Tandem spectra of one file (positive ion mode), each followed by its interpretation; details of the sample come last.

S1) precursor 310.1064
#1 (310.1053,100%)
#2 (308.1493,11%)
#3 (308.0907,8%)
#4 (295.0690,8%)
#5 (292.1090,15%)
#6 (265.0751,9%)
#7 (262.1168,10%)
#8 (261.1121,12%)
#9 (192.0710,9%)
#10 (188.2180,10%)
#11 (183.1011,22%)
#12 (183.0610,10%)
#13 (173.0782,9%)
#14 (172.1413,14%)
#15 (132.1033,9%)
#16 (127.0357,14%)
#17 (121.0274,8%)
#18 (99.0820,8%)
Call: Fragments with one fitting formula: 132.1033 C6H14NO2+, 99.0820 C6H11O+. No confident formula. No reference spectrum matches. It comes off at 329 s.

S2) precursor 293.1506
#1 (293.1482,100%) "C15H21N2O4+ precursor"
#2 (291.1479,12%)
#3 (291.1248,10%)
#4 (281.9742,12%)
#5 (276.1501,8%)
#6 (275.1425,10%)
#7 (265.1491,13%)
#8 (248.1510,26%)
#9 (247.7669,8%)
#10 (247.1448,93%) "C14H19N2O2+ (loss of CH2O2)"
#11 (247.1045,11%)
#12 (219.1517,9%)
#13 (176.1073,36%) "C11H14NO+ (loss of C4H7NO3)"
#14 (164.1019,9%)
#15 (148.1099,11%)
#16 (134.0637,20%)
#17 (128.9920,8%)
#18 (99.0205,9%)
Call: C15H21N2O4+; most likely C15H20N2O4 as [M+H]+. No structure assigned. Estimated probability 0.78. It comes off at 326 s.

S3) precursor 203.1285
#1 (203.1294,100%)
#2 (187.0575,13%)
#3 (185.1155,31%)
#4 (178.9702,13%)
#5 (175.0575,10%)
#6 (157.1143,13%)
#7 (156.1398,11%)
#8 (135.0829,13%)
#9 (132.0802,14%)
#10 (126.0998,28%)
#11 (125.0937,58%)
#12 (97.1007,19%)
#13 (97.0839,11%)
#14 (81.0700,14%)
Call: C10H19O4+; most likely C10H18O4 as [M+H]+. No structure assigned. It comes off at 325 s.

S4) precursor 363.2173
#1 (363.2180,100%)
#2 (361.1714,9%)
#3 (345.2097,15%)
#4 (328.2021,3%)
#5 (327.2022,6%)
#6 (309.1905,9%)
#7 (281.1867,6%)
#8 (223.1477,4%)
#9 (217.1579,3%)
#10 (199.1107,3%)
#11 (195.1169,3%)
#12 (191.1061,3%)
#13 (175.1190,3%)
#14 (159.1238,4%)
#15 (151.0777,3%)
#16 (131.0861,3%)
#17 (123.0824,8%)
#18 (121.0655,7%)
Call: C21H31O5+; most likely C21H30O5 as [M+H]+. No structure assigned. It comes off at 325 s.

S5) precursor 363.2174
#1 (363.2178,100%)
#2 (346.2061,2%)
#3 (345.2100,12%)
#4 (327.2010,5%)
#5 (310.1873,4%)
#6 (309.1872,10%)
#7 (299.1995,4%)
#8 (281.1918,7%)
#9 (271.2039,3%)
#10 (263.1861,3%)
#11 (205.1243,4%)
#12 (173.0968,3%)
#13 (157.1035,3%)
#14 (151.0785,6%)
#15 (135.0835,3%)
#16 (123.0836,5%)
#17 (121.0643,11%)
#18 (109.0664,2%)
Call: Losses from the precursor: 3 H2O to 309.1872. No confident formula. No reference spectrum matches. It comes off at 324 s.

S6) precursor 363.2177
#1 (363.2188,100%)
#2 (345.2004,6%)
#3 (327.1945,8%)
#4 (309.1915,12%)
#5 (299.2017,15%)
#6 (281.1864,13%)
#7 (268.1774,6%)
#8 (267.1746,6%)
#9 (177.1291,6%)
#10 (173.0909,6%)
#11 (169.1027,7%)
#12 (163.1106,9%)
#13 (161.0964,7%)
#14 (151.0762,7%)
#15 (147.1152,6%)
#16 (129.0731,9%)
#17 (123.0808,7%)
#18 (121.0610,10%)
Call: C21H31O5+; most likely C21H30O5 as [M+H]+. No structure assigned. It comes off at 324 s.

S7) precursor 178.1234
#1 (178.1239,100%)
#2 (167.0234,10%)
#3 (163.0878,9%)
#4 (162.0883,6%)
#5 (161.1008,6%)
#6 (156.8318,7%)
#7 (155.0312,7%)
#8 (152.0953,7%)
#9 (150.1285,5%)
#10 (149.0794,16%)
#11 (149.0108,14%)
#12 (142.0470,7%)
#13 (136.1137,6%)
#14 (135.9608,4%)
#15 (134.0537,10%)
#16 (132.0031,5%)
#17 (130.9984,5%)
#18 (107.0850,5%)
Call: Tentative composition C11H16NO+. It comes off at 324 s.

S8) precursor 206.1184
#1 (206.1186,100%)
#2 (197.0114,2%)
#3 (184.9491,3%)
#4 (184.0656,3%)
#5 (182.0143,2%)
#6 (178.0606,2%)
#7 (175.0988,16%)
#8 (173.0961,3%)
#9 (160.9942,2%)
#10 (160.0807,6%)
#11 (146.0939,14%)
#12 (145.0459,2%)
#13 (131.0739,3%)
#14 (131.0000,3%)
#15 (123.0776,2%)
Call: C12H16NO2+; most likely C12H15NO2 as [M+H]+. No structure assigned. It comes off at 327 s.

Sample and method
Source: Mus musculus
Mass spectrometer: maXis
This injection: material: liver; treatment: saline, Streptococcus
Study: CalTech murine model autism study 2nd set
Repository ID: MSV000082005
